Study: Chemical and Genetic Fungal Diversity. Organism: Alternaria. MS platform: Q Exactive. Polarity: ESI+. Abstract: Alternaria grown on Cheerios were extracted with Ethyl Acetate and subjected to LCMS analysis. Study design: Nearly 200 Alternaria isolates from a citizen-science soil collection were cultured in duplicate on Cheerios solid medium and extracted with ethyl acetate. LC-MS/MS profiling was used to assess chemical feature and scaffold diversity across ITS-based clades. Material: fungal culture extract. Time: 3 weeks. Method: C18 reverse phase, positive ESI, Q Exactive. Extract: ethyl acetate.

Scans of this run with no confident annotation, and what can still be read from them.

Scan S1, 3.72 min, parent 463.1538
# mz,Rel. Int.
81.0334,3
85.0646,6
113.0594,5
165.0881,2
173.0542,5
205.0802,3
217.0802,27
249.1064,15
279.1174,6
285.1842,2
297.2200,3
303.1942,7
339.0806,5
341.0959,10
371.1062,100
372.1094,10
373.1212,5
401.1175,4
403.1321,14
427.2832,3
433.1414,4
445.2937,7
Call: Losses from the precursor: C2H4O2 to 403.1321. Low-mass fragments fit 85.0646 C5H9O+. No formula scored well. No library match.

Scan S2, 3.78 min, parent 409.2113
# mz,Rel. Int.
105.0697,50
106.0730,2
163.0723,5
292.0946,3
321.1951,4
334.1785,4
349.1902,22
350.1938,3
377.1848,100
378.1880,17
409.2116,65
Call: C24H29N2O4+; most likely C24H28N2O4 as [M+H]+. No structure assigned. Estimated probability 0.87.
Fragment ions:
  m/z 105.0697 C8H9+
  m/z 349.1902 C22H25N2O2+ loss of C2H4O2
  m/z 377.1848 C23H25N2O3+ loss of CH4O
  m/z 409.2116 C24H29N2O4+ precursor

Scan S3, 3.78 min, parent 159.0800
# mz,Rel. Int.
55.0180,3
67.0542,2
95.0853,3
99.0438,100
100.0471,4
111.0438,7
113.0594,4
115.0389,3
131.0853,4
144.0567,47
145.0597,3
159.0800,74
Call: Ion formula probably C11H11O+.

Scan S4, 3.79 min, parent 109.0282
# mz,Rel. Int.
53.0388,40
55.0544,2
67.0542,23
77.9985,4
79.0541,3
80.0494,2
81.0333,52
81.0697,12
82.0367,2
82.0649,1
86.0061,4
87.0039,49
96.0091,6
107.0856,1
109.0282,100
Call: Tentatively 5-Hydroxymethyl-2-furancarboxaldehyde, O=Cc1ccc(CO)o1 or a related isomer (C6H6O3, [M+H-H2O]+). Estimated probability 0.55.
Fragment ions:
  m/z 53.0388 C4H5+ loss of C2O2
  m/z 81.0333 C5H5O+ loss of CO
  m/z 109.0282 C6H5O2+ precursor
Structure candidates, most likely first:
  5-Hydroxymethyl-2-furancarboxaldehyde, O=Cc1ccc(CO)o1 as [M+H-H2O]+: 0.27
  1,4-benzoquinone, O=C1C=CC(=O)C=C1 as [M+H]+: 0.04
  other: 0.69

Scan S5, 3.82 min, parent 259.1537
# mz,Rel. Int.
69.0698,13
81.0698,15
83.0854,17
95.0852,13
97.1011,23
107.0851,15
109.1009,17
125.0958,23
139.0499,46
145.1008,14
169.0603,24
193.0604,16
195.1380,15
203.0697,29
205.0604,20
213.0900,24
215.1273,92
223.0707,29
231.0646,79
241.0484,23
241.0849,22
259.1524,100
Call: C13H23O5+; most likely C13H22O5 as [M+H]+. No structure assigned. This scan alone may not settle the call. Estimated probability 0.78.
Fragment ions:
  m/z 69.0698 C5H9+
  m/z 81.0698 C6H9+
  m/z 83.0854 C6H11+
  m/z 95.0852 C7H11+
  m/z 97.1011 C7H13+
  m/z 107.0851 C8H11+
  m/z 109.1009 C8H13+
  m/z 125.0958 C8H13O+
  m/z 145.1008 C11H13+
  m/z 195.1380 C12H19O2+ loss of CH2O2 + H2O
  m/z 215.1273 C11H19O4+ loss of C2H4O
  m/z 259.1524 C13H23O5+ precursor

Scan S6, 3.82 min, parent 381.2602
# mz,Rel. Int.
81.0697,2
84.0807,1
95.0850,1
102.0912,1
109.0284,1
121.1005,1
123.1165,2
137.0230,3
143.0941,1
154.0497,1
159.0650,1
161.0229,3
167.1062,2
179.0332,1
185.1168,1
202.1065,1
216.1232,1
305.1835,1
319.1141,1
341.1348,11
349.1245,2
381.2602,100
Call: Ion formula probably C20H38NaO5+. This scan alone may not settle the call.

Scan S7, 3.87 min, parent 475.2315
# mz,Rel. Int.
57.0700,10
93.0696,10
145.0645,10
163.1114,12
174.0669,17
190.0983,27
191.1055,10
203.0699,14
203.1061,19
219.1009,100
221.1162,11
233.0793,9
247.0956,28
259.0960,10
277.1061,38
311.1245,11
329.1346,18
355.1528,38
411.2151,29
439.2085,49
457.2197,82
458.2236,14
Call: Ion formula probably C26H35O8+. Estimated probability 0.65.
Fragment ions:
  m/z 57.0700 C4H9+
  m/z 93.0696 C7H9+
  m/z 145.0645 C10H9O+
  m/z 163.1114 C11H15O+
  m/z 174.0669 C11H10O2+•
  m/z 190.0983 C12H14O2+•
  m/z 191.1055 C12H15O2+
  m/z 203.0699 C12H11O3+
  m/z 203.1061 C13H15O2+
  m/z 219.1009 C13H15O3+
  m/z 221.1162 C13H17O3+
  m/z 233.0793 C13H13O4+
  m/z 247.0956 C14H15O4+
  m/z 259.0960 C15H15O4+
  m/z 277.1061 C15H17O5+
  m/z 355.1528 C21H23O5+
  m/z 411.2151 C25H31O5+ loss of CH2O2 + H2O
  m/z 457.2197 C26H33O7+ loss of H2O

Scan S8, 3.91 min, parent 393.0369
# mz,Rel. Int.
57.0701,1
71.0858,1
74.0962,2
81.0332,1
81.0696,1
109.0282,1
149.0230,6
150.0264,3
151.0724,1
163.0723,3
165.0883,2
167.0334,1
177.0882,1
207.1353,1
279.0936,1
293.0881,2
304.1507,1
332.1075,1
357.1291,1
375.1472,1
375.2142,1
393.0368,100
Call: Low-mass fragments fit 109.0282 C6H5O2+, 81.0696 C6H9+, 81.0332 C5H5O+, 74.0962 C4H12N+, 71.0858 C5H11+, 57.0701 C4H9+. No formula scored well. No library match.
